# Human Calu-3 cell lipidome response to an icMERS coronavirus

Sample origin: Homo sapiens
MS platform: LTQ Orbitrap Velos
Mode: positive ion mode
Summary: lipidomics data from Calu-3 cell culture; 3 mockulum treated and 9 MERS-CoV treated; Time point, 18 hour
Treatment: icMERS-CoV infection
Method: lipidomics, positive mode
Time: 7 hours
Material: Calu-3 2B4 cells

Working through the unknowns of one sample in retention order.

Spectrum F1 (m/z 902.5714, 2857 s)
470.420 (100) C28H56NO4+, 717.698 (81), 469.425 (75) C29H57O4+, 817.663 (74), 455.376 (68) C30H49NO2+•, 456.333 (61) C25H46NO6+, 884.744 (55), 885.605 (38),
843.559 (33) C45H82NO11P+•, 708.981 (30)
Result: Best ion formula, uncertain: C47H85NO13P+.

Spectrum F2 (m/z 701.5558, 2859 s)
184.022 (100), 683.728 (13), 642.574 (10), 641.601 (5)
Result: Best ion formula, uncertain: C39H78N2O6P+. A better scan would help confirm this. Much of the strong signal is not assigned to this ion.

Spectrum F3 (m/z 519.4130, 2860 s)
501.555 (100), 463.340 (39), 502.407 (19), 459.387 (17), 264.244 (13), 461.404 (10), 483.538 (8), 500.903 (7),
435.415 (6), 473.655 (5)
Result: Best ion formula, uncertain: C31H55N2O4+. A better scan would help confirm this.

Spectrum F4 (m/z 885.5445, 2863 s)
625.578 (100) C39H77O5+, 341.289 (11), 800.602 (5), 283.049 (3)
Result: Likely formula C47H81O13P ([M+H]+, ion C47H82O13P+). Class: Glycerophospholipids. A better scan would help confirm this.

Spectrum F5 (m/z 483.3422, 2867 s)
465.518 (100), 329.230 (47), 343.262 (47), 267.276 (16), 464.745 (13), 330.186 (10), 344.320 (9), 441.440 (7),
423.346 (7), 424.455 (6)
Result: The ion is C29H48NaO4+. A better scan would help confirm this.

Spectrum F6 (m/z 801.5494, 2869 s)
219.174 (100) C15H23O+, 184.073 (26) C9H12O4+•, 618.455 (13) C43H58N2O+•, 146.982 (6), 617.447 (3)
Result: Likely formula C48H69N3O6 ([M+NH4]+, ion C48H73N4O6+). This ion alone may not settle the call.

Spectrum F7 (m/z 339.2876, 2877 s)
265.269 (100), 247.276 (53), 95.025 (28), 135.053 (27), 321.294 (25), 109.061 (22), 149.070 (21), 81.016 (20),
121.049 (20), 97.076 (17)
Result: The ion is C21H39O3+. A better scan would help confirm this. Much of the strong signal is not assigned to this ion.

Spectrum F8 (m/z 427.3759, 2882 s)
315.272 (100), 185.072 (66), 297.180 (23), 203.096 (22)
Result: The ion is C26H51O4+. A better scan would help confirm this. Much of the strong signal is not assigned to this ion.

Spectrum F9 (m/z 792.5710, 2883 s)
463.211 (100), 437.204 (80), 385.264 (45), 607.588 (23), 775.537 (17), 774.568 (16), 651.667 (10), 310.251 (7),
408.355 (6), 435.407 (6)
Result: Best ion formula, uncertain: C42H83NO10P+. Much of the strong signal is not assigned to this ion.

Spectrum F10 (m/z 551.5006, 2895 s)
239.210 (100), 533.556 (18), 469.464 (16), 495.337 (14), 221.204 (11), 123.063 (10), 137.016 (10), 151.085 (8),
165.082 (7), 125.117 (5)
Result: The ion is C35H67O4+. A better scan would help confirm this.

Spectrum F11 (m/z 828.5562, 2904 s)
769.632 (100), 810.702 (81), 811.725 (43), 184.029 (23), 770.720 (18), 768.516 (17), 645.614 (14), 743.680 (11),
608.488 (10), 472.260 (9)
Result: Best ion formula, uncertain: C41H83NO13P+. This ion alone may not settle the call. Much of the strong signal is not assigned to this ion.

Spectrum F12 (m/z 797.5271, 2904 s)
339.289 (100) C21H39O3+, 459.247 (94) C21H41NaO7P+, 120.966 (26), 361.271 (13) C21H38NaO3+, 195.003 (5) C3H9NaO6P+, 441.237 (4)
Result: Best ion formula, uncertain: C42H79NaO10P+.

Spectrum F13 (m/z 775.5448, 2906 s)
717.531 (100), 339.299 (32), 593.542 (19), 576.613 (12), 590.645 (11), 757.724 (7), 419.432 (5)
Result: Best ion formula, uncertain: C42H80O10P+. A better scan would help confirm this. Much of the strong signal is not assigned to this ion.

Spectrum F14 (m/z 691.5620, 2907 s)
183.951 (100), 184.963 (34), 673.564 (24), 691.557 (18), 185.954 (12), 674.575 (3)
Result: Reads as inorganic or metal-containing ion.

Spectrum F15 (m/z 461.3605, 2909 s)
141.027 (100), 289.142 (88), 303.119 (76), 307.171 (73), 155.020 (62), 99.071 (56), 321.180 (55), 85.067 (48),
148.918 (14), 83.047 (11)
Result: Best ion formula, uncertain: C29H49O4+. A better scan would help confirm this. Much of the strong signal is not assigned to this ion.
